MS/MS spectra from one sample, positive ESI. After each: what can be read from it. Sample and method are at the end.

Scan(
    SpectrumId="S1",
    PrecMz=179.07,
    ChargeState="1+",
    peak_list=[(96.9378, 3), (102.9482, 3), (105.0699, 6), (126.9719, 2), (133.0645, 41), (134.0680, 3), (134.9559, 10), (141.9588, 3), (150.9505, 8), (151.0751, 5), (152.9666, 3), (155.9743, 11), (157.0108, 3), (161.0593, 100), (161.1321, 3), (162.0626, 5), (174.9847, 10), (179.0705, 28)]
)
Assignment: Small ions: 105.0699 C8H9+. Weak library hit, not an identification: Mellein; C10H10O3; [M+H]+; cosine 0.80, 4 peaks. Observed at 3.5 min.

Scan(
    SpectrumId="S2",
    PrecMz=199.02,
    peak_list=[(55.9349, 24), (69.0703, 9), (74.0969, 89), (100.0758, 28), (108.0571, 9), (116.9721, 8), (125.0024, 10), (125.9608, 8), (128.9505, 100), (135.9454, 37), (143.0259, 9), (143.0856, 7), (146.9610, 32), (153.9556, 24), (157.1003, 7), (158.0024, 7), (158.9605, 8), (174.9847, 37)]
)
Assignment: Unassigned. Observed at 3.3 min.

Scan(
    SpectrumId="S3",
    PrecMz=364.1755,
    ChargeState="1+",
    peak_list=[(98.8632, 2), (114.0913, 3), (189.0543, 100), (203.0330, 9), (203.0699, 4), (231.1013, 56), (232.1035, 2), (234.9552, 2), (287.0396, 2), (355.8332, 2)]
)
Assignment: No annotation. Observed at 3.2 min.

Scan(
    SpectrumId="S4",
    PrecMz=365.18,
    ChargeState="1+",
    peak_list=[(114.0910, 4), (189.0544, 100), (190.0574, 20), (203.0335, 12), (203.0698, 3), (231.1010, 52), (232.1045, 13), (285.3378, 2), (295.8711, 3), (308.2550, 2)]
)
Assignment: Best ion formula, uncertain: C19H26NO6+. The selected precursor is its M+1 isotope peak. Confidence 0.75. Observed at 3.2 min.

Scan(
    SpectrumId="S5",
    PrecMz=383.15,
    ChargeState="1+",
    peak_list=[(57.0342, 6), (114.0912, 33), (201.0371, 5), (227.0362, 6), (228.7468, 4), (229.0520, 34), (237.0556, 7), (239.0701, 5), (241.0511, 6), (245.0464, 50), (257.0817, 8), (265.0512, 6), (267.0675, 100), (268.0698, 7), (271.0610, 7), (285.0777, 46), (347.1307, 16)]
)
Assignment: Small ions: 57.0342 C3H5O+. Observed at 3.3 min.

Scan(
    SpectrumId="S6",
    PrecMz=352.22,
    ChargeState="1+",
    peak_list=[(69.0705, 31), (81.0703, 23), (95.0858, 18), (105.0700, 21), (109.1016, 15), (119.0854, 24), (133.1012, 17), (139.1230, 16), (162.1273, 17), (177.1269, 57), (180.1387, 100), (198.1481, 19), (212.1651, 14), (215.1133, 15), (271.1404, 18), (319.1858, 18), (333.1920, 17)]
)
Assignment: Best ion formula, uncertain: C20H31O5+. The selected precursor is its M+1 isotope peak. Observed at 3.3 min.

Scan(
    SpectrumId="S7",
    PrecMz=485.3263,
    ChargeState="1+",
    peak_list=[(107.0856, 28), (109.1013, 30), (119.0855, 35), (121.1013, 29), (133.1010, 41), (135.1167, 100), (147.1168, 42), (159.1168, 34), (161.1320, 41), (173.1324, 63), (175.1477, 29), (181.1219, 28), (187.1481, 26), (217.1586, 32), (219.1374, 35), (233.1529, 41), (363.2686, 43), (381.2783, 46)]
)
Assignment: Small ions: 173.1324 C13H17+, 159.1168 C12H15+, 147.1168 C11H15+, 133.1010 C10H13+, 119.0855 C9H11+. Observed at 3.5 min.

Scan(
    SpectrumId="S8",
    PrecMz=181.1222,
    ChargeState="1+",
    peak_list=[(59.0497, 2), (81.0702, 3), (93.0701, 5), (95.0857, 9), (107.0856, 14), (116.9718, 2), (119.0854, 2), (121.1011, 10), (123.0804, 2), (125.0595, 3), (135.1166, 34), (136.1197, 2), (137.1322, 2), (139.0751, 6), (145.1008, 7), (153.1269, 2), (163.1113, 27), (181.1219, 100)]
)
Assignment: Small ions: 107.0856 C8H11+, 95.0857 C7H11+, 93.0701 C7H9+, 81.0702 C6H9+. Observed at 3.7 min.

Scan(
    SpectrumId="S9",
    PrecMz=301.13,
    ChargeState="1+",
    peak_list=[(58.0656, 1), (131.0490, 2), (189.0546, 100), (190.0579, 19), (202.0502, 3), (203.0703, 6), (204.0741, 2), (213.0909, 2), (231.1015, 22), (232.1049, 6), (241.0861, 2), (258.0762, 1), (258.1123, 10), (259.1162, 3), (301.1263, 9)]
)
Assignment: Unknown. Observed at 3.6 min.

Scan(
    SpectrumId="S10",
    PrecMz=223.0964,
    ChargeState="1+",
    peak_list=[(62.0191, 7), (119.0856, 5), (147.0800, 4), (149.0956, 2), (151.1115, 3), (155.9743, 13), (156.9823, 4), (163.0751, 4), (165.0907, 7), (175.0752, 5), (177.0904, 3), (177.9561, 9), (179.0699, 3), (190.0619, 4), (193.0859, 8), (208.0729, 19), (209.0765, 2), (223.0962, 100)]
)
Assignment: Small ions: 119.0856 C9H11+. Observed at 3.6 min.

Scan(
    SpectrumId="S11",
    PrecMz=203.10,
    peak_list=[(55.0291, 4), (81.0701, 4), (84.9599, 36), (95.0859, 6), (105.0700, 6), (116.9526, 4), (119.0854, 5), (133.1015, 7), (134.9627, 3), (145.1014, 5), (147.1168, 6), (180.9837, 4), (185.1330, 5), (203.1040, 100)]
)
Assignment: Unknown. Observed at 3.7 min.

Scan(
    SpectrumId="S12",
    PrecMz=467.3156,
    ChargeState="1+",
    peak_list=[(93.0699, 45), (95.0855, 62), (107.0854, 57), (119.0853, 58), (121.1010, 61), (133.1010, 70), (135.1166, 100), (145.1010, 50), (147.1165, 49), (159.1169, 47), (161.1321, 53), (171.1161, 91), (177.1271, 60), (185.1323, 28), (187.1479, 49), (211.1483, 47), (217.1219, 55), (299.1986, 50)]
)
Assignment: Small ions: 145.1010 C11H13+, 133.1010 C10H13+, 119.0853 C9H11+, 107.0854 C8H11+, 95.0855 C7H11+. Observed at 3.5 min.

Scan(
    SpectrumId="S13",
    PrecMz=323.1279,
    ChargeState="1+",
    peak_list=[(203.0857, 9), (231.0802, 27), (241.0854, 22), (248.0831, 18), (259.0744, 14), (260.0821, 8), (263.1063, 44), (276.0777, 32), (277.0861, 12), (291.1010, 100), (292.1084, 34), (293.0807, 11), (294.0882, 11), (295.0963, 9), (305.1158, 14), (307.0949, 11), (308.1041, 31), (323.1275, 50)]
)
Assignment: No confident match or formula. Observed at 3.0 min.

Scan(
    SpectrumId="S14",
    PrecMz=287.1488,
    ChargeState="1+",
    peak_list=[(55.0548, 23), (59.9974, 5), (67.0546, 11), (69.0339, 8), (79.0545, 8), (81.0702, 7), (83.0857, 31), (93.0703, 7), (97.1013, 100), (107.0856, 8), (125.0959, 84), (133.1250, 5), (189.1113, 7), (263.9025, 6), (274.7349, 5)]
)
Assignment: Small ions: 107.0856 C8H11+, 97.1013 C7H13+, 83.0857 C6H11+, 67.0546 C5H7+, 55.0548 C4H7+. Observed at 2.9 min.

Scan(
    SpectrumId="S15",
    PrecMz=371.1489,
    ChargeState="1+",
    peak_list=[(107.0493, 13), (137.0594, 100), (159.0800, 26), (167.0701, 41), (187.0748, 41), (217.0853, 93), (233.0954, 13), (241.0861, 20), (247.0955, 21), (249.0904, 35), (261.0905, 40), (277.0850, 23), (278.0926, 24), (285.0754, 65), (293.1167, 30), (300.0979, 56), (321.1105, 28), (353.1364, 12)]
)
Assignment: Small ions: 107.0493 C7H7O+. Observed at 3.0 min.

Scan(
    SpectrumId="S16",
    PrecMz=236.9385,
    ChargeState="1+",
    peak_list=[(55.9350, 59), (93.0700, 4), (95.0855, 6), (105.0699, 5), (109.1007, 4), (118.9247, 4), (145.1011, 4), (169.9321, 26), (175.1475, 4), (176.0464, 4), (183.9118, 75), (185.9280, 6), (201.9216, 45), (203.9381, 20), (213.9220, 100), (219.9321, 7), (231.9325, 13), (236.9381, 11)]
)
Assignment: Likely inorganic or metal-containing ion. Confidence 0.80. Observed at 2.9 min.

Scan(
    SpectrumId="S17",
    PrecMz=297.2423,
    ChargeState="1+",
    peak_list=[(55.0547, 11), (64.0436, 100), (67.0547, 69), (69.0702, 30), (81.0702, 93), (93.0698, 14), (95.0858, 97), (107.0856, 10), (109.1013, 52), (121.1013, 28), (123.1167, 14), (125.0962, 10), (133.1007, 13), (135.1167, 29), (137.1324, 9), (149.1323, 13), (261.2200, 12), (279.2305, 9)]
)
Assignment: Small ions: 109.1013 C8H13+, 95.0858 C7H11+, 81.0702 C6H9+, 69.0702 C5H9+, 67.0547 C5H7+. Observed at 3.5 min.

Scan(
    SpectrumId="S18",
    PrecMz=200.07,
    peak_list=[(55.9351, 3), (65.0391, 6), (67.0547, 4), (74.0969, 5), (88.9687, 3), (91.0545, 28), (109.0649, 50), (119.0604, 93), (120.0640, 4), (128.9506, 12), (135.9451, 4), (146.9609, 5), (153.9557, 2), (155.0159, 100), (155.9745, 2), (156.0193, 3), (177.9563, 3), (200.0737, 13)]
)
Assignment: Small ions: 119.0604 C7H7N2+, 109.0649 C7H9O+, 91.0545 C7H7+, 74.0969 C4H12N+, 65.0391 C5H5+. Possible markers: 91.0545 (benzyl or tropylium). Observed at 3.6 min.

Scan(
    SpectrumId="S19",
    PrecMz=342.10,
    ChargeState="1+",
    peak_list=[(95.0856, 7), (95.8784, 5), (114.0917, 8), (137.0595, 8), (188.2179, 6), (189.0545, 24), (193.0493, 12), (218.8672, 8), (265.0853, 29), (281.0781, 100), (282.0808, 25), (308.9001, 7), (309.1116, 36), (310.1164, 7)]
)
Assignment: Small ions: 114.0917 C6H12NO+, 95.0856 C7H11+. Observed at 3.2 min.

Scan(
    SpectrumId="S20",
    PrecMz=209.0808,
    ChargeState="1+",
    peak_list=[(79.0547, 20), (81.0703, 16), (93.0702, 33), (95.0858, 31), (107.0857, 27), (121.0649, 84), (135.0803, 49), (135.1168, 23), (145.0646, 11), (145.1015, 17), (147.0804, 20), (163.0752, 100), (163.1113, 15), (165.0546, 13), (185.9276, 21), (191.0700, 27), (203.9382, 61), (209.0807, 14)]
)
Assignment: Small ions: 121.0649 C8H9O+, 107.0857 C8H11+, 95.0858 C7H11+, 93.0702 C7H9+, 79.0547 C6H7+. Observed at 3.0 min.

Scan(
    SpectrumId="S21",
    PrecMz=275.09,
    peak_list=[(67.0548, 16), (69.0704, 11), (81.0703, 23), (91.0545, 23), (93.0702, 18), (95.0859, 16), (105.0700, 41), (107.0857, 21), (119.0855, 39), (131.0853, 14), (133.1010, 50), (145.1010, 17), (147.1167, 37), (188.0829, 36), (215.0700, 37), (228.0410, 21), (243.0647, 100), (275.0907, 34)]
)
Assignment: Small ions: 147.1167 C11H15+, 133.1010 C10H13+, 119.0855 C9H11+, 105.0700 C8H9+, 91.0545 C7H7+. Possible markers: 91.0545 (benzyl or tropylium). Observed at 3.4 min.

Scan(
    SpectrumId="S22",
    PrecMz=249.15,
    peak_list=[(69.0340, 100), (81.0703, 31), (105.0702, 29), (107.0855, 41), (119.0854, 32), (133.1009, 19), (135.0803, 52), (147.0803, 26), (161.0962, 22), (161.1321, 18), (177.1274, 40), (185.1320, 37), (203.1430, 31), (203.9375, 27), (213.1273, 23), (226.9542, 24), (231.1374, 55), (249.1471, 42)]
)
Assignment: Small ions: 119.0854 C9H11+, 107.0855 C8H11+, 105.0702 C8H9+, 81.0703 C6H9+, 69.0340 C4H5O+. Observed at 3.3 min.

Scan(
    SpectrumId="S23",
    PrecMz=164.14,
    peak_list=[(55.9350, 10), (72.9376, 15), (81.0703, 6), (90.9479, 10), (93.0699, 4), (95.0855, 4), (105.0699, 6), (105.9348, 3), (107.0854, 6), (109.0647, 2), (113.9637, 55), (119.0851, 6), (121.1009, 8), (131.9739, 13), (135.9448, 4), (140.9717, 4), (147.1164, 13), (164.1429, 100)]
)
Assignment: No annotation. Observed at 3.2 min.

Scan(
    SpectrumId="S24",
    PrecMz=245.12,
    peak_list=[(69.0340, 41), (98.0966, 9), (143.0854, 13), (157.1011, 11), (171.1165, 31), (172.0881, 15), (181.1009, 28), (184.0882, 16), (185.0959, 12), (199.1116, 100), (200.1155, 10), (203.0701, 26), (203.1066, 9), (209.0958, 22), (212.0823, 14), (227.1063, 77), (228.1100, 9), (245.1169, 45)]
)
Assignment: Small ions: 69.0340 C4H5O+. Observed at 3.2 min.

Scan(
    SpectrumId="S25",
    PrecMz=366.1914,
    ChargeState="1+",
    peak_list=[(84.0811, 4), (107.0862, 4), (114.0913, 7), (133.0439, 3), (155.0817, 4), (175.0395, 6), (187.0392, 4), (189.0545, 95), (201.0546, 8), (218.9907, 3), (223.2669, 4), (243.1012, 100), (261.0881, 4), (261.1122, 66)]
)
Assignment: Small ions: 114.0913 C6H12NO+. Observed at 3.1 min.

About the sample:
Source: Euphorbiaceae
Acquired on: Q-Exactive Plus
Preparation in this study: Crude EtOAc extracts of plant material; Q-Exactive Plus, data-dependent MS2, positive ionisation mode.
Setting: New Caledonia
Method: Q-Exactive Plus, ddMS2, positive mode
Material: plant crude extract
Extract: ethyl acetate
Dataset: New Caledonian Euphorbiaceae part1
